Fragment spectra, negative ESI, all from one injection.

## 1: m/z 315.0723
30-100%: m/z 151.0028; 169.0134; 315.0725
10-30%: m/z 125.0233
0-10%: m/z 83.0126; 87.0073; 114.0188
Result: Neutral losses: C6H10O4 to 169.0134. Ranked ion formulas (unconfirmed): C13H15O9- 0.87; C14H11N4O5- 0.09. If right, neutral C13H16O9, [M-H]-. If C13H15O9-: peaks explained: 169.0134 C7H5O5-, 125.0233 C6H5O3-, 87.0073 C3H3O3-. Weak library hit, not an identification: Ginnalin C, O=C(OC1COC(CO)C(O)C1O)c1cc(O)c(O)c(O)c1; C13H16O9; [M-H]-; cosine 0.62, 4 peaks. tR 3.7 min. CE 30.

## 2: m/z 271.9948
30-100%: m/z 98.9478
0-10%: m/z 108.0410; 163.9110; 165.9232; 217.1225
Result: Likely inorganic or metal-containing ion. (p = 0.65). tR 0.8 min. CE 30.

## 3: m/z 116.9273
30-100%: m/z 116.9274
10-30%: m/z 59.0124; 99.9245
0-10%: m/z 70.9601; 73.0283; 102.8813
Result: Unassigned. The spectrum may be mixed. tR 1.5 min. CE 30.

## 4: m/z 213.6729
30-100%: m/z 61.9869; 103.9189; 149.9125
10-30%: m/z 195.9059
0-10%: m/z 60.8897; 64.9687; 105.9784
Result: Likely inorganic or metal-containing ion. (p = 0.65). tR 2.4 min. CE 30.

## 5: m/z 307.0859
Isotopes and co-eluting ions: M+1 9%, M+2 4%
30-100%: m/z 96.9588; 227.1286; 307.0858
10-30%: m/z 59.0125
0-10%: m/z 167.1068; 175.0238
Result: Neutral losses: SO3 to 227.1286. By mass alone: 59.0125 C2H3O2-. tR 3.7 min. CE 30.

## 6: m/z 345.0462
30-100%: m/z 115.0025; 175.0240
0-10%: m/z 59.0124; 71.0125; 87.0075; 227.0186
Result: Ranked ion formulas (unconfirmed): C13H13O11- 0.81. If right, neutral C13H14O11, [M-H]-. If C13H13O11-: fragment formulas: 227.0186 C9H7O7-, 175.0240 C6H7O6-, 115.0025 C4H3O4-, 87.0075 C3H3O3-, 71.0125 C3H3O2-. tR 3.3 min. CE 30.

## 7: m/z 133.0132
30-100%: m/z 115.0024 [C4H3O4- (loss of H2O)]
10-30%: m/z 70.9443; 71.0128 [C3H3O2- (loss of CH2O3)]
Result: Ion formula probably C4H5O5-. This scan alone may not settle the call. (p = 0.89) The spectrum may be mixed. tR 0.4 min. CE 30.

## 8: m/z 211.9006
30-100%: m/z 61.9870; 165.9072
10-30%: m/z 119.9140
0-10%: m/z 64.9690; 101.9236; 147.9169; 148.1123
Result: Likely inorganic or metal-containing ion. (p = 0.80). tR 3.7 min. CE 30.

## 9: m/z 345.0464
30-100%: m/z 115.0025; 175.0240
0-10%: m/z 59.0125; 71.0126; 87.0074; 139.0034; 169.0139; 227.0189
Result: Ranked ion formulas (unconfirmed): C13H13O11- 0.85. If right, neutral C13H14O11, [M-H]-. If C13H13O11-: main product ions: 227.0189 C9H7O7-, 175.0240 C6H7O6-, 115.0025 C4H3O4-, 87.0074 C3H3O3-, 71.0126 C3H3O2-, 59.0125 C2H3O2-. tR 2.9 min. CE 30.

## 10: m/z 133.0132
30-100%: m/z 71.0124 [C3H3O2- (loss of CH2O3)]; 115.0025 [C4H3O4- (loss of H2O)]
10-30%: m/z 101.1825
Result: Composition C4H5O5-; not identified further. (p = 0.92) The spectrum may be mixed. tR 0.9 min. CE 30.

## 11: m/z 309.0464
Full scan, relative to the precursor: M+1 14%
30-100%: m/z 117.0182 [C4H5O4-]
10-30%: m/z 73.0282 [C3H5O2-]
0-10%: m/z 96.9591; 99.0076; 112.9867; 116.9276; 174.0177; 229.1452
Result: Ion C10H13O11-, likely [M-H]- of C10H14O11; structure open. (p = 0.78). tR 4.2 min. CE 30.

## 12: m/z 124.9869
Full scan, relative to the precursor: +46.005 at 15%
30-100%: m/z 96.9919 [C4HO3- (loss of CO)]; 124.9869 [C5HO4- (precursor)]
0-10%: m/z 53.0020; 68.9968 [C3HO2- (loss of C2O2)]; 80.9970 [C4HO2- (loss of CO2)]
Result: Ion C5HO4-, likely [M-H]- of C5H2O4; structure open. (p = 0.84). tR 4.2 min. CE 30.
Chance of each structure for C5H2O4 [M-H]-: 4,5-dioxofuran-3-carbaldehyde, O=CC1=COC(=O)C1=O (0.16); none of these (0.84)

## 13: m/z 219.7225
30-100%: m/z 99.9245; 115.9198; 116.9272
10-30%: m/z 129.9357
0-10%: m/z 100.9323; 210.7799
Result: Likely inorganic or metal-containing ion. (p = 0.65). tR 2.8 min. CE 30.

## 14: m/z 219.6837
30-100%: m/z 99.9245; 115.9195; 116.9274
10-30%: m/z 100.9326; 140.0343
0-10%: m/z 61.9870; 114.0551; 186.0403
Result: Likely inorganic or metal-containing ion. (p = 0.80). tR 3.5 min. CE 30.

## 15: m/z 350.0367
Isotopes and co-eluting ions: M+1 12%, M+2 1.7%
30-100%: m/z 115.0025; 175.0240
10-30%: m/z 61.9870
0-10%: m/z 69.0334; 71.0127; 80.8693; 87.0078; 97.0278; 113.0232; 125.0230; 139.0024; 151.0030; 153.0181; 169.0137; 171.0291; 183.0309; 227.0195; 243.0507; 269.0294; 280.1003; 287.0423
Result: By mass alone: 115.0025 C4H3O4-. Ranked ion formulas (unconfirmed): C12H16NO7S2- 0.23; C15H12NO7S- 0.18. tR 4.1 min. CE 30.

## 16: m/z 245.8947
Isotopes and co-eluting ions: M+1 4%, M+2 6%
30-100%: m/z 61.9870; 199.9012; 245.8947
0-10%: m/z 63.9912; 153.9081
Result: Likely inorganic or metal-containing ion. This scan alone may not settle the call. (p = 0.78). tR 3.7 min. CE 30.

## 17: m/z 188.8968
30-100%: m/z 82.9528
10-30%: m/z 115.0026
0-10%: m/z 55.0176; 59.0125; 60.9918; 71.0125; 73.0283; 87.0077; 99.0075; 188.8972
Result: Unassigned. tR 1.7 min. CE 30.

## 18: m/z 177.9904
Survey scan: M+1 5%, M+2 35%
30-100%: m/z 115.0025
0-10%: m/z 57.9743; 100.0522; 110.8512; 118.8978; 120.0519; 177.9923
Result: By mass alone: 115.0025 C4H3O4-. Ranked ion formulas (unconfirmed): C5H5ClNO4- 0.54. If right, neutral C5H6ClNO4, [M-H]-. tR 1.2 min. CE 30.

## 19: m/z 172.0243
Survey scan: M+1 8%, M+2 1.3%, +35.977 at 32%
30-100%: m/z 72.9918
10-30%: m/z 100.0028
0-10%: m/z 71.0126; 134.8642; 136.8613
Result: Ranked ion formulas (unconfirmed): C6H6NO5- 0.78. If right, neutral C6H7NO5, [M-H]-. If C6H6NO5-: peaks explained: 100.0028 C3H2NO3-, 72.9918 C2HO3-. tR 1.6 min. CE 30.

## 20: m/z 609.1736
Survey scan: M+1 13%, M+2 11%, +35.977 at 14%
30-100%: m/z 175.0240 [C6H7O6-]
10-30%: m/z 115.0026 [C4H3O4-]
0-10%: m/z 146.9934; 150.8909; 182.2076; 531.6098; 603.5408
Result: Ion C30H29N2O12-, likely [2M-H]- of C15H15NO6; structure open. Another ion of the same compound would help confirm this. (p = 0.77). tR 1.4 min. CE 30.

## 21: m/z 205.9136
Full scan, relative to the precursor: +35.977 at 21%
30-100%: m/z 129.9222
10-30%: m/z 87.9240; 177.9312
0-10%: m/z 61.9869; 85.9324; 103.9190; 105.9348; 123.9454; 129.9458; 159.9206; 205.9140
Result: Likely inorganic or metal-containing ion. (p = 0.80). tR 3.7 min. CE 30.

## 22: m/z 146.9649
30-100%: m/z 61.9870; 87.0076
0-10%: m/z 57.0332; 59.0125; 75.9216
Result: Unknown. tR 2.2 min. CE 30.

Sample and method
Species: Arabidopsis thaliana
Acquired on: Thermo Q Exactive HF hybrid Orbitrap
Material: plant tissue
Method: HILIC amide, negative mode
Dataset: Arabidopsis Nit1 knockout metabolomics
